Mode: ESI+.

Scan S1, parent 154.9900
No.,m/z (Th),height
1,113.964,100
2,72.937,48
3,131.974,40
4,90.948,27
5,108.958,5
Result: Reads as inorganic or metal-containing ion. Retention 88 s.

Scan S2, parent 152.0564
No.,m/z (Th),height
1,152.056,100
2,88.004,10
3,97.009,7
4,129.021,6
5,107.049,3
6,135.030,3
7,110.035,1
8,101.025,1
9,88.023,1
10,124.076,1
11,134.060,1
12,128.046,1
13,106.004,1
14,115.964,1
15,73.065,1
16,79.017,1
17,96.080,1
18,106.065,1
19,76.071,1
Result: Ion formula C5H6N5O+; adduct and structure open. A better scan would help confirm this. Retention 89 s.

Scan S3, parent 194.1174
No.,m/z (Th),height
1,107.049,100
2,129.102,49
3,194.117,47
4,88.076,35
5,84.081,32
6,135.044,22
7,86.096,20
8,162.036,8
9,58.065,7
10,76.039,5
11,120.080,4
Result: Likely formula C11H15NO2 ([M+H]+, ion C11H16NO2+). Retention 93 s.
Peaks:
- 58.065: C3H8N+
- 76.039: C2H6NO2+
- 84.081: C5H10N+
- 86.096: C5H12N+
- 88.076: C4H10NO+
- 107.049: C7H7O+ (loss of C4H9NO)
- 120.080: C8H10N+ (loss of C3H6O2)
- 135.044: C8H7O2+ (loss of C3H9N)
- 194.117: C11H16NO2+ precursor

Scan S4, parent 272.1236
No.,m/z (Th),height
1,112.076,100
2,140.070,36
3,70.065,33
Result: Likely formula C11H17N3O5 ([M+H]+, ion C11H18N3O5+). Retention 93 s.
Peaks:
- 70.065: C4H8N+
- 112.076: C6H10NO+
- 140.070: C7H10NO2+
Possible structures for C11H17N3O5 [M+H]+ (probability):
- CC(=O)N1CCCC1C(=O)NCC(=O)NCC(=O)O (0.30)
- CC(=O)N1CCCC1C(=O)NC(CC(N)=O)C(=O)O (in silico) (0.04)
- none of these (0.66)

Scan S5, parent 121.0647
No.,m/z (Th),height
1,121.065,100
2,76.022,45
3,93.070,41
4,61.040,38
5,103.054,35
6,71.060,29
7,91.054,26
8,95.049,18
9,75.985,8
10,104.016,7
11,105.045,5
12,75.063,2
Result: Ion formula C8H9O+; adduct and structure open. Retention 99 s.

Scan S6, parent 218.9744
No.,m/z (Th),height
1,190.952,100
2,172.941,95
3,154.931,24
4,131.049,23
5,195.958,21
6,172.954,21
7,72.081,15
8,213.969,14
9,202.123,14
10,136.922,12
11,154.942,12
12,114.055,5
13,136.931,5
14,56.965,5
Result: Reads as inorganic or metal-containing ion. Retention 100 s.

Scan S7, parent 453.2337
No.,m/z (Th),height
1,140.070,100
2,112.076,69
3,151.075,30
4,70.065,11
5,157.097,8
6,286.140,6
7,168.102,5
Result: Ranked ion formulas (unconfirmed): C21H33N4O7+ (100% of fragment height). If right, neutral C21H32N4O7, [M+H]+. If C21H33N4O7+: peaks explained: 286.140 C12H20N3O5+, 168.102 C9H14NO2+, 157.097 C7H13N2O2+, 151.075 C9H11O2+, 140.070 C7H10NO2+, 112.076 C6H10NO+, 70.065 C4H8N+. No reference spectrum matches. Retention 106 s.

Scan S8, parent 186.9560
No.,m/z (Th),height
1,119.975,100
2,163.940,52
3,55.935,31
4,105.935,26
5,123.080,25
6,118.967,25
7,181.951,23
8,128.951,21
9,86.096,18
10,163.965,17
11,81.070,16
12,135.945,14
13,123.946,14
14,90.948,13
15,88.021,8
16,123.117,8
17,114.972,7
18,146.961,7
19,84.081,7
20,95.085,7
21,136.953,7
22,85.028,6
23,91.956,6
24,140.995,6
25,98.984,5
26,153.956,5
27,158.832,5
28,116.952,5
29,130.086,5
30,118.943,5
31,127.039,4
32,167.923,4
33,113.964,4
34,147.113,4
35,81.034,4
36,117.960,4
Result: Reads as inorganic or metal-containing ion. Retention 113 s.

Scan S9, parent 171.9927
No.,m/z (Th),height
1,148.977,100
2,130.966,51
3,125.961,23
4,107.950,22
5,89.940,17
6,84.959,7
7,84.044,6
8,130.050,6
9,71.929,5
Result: Reads as inorganic or metal-containing ion. Retention 113 s.

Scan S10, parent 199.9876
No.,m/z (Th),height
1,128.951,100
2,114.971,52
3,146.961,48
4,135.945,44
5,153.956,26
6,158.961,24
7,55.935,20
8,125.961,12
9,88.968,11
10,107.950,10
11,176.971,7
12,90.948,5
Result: Reads as inorganic or metal-containing ion. Retention 123 s.

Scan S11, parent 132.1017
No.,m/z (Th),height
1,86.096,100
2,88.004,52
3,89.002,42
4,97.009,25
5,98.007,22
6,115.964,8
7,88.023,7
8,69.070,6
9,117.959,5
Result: Likely formula C6H13NO2 ([M+H]+, ion C6H14NO2+). Much of the strong signal is not assigned to this ion. Retention 126 s.

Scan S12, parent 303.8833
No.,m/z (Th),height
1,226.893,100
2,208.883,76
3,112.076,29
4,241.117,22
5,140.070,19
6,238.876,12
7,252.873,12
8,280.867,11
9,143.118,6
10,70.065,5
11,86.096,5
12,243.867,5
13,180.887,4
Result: No confident formula. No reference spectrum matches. Retention 130 s.

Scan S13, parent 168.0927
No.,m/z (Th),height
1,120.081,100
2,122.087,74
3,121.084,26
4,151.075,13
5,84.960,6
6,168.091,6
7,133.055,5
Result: Neutral losses: CH2O2 to 122.087. No confident formula. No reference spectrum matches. Retention 135 s.

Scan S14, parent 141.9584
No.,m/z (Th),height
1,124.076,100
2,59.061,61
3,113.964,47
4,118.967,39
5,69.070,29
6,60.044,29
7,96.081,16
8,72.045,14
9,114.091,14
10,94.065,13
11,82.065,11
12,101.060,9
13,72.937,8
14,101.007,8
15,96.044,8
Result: Neutral losses: CO to 113.964. No confident formula. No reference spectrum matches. Retention 138 s.

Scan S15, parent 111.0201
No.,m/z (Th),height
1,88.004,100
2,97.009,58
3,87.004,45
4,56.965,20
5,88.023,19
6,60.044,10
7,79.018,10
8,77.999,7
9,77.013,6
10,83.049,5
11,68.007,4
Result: No confident formula. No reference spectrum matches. Retention 141 s.

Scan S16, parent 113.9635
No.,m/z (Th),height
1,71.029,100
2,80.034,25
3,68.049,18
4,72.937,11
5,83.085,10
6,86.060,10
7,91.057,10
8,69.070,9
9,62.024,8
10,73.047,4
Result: No confident formula. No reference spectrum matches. Retention 141 s.

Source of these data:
Source: Nicotiana benthamiana
Instrument: Q Exactive
This injection: genotype: transient expression of PmSPS1, KOMT1 and CYP719A26
Data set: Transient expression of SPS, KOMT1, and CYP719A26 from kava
Tags: PmCYP719A26, kava
Accession: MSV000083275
